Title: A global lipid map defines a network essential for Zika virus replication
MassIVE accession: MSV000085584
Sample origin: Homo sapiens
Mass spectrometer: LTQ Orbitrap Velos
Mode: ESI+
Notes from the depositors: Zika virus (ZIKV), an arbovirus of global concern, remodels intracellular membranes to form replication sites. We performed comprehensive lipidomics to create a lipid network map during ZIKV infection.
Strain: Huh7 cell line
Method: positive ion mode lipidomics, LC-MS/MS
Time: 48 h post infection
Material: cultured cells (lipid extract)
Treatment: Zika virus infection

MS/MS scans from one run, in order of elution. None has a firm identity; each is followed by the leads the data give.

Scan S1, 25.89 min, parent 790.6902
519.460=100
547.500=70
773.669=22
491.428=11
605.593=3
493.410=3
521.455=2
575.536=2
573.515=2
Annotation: Ion formula C49H92NO6+; adduct and structure open. A better scan would help confirm this.

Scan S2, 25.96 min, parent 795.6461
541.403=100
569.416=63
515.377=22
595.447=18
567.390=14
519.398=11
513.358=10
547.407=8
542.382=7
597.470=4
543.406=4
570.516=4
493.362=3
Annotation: Ion formula C49H88NaO6+; adduct and structure open. A better scan would help confirm this.

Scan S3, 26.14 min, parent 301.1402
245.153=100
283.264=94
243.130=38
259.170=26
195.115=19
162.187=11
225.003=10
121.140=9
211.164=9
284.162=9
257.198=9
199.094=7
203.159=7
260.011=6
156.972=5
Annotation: Ion formula probably C16H22NaO4+.

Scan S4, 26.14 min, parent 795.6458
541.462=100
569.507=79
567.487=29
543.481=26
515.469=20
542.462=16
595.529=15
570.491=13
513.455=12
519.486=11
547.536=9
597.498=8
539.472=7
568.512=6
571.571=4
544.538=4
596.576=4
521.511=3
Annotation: Ion formula C49H88NaO6+; adduct and structure open. A better scan would help confirm this.

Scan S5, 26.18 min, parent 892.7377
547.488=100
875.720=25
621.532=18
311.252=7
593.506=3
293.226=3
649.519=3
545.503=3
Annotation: Ion formula probably C57H98NO6+.
Fragment ions: 547.488 C39H63O+ | 621.532 C38H71NO5+•

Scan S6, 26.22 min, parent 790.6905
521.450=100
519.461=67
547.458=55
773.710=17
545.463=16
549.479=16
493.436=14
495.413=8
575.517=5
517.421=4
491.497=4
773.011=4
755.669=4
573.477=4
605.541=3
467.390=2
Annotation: Ion formula C49H92NO6+; adduct and structure open.

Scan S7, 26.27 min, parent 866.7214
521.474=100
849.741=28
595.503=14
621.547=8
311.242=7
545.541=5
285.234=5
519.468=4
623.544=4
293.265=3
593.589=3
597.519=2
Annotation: Likely formula C55H92O6 ([M+NH4]+, ion C55H96NO6+). Class: Glycerolipids. A better scan would help confirm this. (p = 0.93).
Fragment ions: 521.474 C37H61O+ | 621.547 C39H73O5+

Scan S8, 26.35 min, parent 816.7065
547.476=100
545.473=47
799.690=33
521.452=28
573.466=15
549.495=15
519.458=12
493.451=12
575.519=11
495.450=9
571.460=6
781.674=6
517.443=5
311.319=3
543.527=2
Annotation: Ion formula C51H94NO6+; adduct and structure open.
